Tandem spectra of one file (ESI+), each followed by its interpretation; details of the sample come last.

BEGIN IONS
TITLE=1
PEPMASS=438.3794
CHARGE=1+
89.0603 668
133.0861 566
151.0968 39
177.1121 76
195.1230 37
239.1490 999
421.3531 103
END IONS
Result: Likely formula C23H48O6 ([M+NH4]+, ion C23H52NO6+). Likely class: Organooxygen compounds. Eluted at 41.5 min.
Candidates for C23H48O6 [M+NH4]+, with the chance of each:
  2-[2-[2-[2-(2-tridecoxyethoxy)ethoxy]ethoxy]ethoxy]ethanol, CCCCCCCCCCCCCOCCOCCOCCOCCOCCO (0.20)
  CCCCCCCCCCCC(C)OCCOCCOCCOCCOCCO (in silico) (0.11)
  not listed (0.69)
Peak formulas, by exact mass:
  239.1490 = C10H23O6+
  421.3531 = C23H49O6+ loss of NH3

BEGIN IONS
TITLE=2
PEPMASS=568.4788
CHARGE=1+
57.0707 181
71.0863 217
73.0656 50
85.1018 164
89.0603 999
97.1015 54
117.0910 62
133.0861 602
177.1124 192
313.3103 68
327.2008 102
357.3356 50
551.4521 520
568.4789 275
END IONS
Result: Tentatively CCCCCCCCCCCCCCCCOCCOCCOCCOCCOCCOCCOCCO or a related isomer (C30H62O8, [M+NH4]+). Likely class: Organooxygen compounds. Eluted at 41.5 min.
Candidates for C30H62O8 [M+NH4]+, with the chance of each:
  CCCCCCCCCCCCCCCCOCCOCCOCCOCCOCCOCCOCCO (0.69)
  not listed (0.31)
Peak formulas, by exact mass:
  57.0707 = C4H9+
  71.0863 = C5H11+
  73.0656 = C4H9O+
  85.1018 = C6H13+
  97.1015 = C7H13+
  117.0910 = C6H13O2+
  327.2008 = C14H31O8+
  551.4521 = C30H63O8+ loss of NH3
  568.4789 = C30H66NO8+ precursor

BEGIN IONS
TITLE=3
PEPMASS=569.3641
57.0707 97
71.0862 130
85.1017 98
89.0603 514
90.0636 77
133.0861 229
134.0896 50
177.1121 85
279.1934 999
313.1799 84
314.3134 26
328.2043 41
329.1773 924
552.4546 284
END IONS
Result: Low-mass fragments fit 133.0861 C6H13O3+, 85.1017 C6H13+. Often a marker: 133.0861 (polyethylene glycol unit); isomers are possible. Eluted at 41.5 min.

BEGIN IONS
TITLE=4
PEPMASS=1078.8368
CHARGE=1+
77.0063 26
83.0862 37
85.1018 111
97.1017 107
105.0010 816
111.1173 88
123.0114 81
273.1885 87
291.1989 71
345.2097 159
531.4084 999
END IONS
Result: Low-mass fragments fit 111.1173 C8H15+, 97.1017 C7H13+. Eluted at 41.5 min.

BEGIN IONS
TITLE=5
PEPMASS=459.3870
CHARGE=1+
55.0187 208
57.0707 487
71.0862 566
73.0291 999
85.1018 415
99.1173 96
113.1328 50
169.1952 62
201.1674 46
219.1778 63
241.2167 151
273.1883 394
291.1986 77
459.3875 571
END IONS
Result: Low-mass fragments fit 169.1952 C12H25+, 113.1328 C8H17+, 99.1173 C7H15+. Eluted at 41.5 min.

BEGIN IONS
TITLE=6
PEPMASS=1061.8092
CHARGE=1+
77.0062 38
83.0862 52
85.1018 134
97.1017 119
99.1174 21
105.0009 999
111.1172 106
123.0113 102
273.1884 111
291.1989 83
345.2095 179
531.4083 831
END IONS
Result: Best ion formula, uncertain: C60H117O10S2+. Eluted at 41.5 min.
Peak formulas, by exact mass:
  83.0862 = C6H11+
  85.1018 = C6H13+
  97.1017 = C7H13+
  105.0009 = C3H5O2S+
  111.1172 = C8H15+
  123.0113 = C3H7O3S+
  273.1884 = C15H29O2S+
  291.1989 = C15H31O3S+
  345.2095 = C18H33O4S+

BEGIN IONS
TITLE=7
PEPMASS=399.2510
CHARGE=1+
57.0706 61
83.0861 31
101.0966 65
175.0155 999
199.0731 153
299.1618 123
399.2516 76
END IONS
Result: [M+H]+ of C18H39O7P, probably Tri(butoxyethyl)phosphate, CCCCOCCOP(=O)(OCCOCCCC)OCCOCCCC. Eluted at 41.6 min.
Candidates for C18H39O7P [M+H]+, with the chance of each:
  Tri(butoxyethyl)phosphate, CCCCOCCOP(=O)(OCCOCCCC)OCCOCCCC (0.73)
  tris[2-(2-methylpropoxy)ethyl] phosphate, CC(C)COCCOP(=O)(OCCOCC(C)C)OCCOCC(C)C (0.06)
  tris[1-(2-methylpropoxy)ethyl] phosphate, CC(C)COC(C)OP(=O)(OC(C)OCC(C)C)OC(C)OCC(C)C (0.03)
  not listed (0.18)
Peak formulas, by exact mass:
  57.0706 = C4H9+ (piece *CCCC)
  101.0966 = C6H13O+ (piece *CCOCCCC)
  175.0155 = C6H8O4P+
  199.0731 = C6H16O5P+
  299.1618 = C12H28O6P+ (piece *OP(=O)(OCCOCCCC)OCCOCCCC)
  399.2516 = C18H40O7P+ precursor

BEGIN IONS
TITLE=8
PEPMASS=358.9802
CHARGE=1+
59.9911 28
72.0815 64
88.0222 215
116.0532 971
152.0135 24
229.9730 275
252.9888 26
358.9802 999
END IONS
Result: Probably not a sample metabolite as such: aluminium adduct ion, AlC15H8O7S+. Eluted at 41.7 min.

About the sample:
Source: Piper auritum
Mass spectrometer: Q Exactive
Study design: Leaf and stem tissues of five Piper species were profiled by untargeted mass spectrometry to chemotype them. Two cultivars of Piper methysticum are included. The design compares plant organs and species.
Run details: material: stem
Study: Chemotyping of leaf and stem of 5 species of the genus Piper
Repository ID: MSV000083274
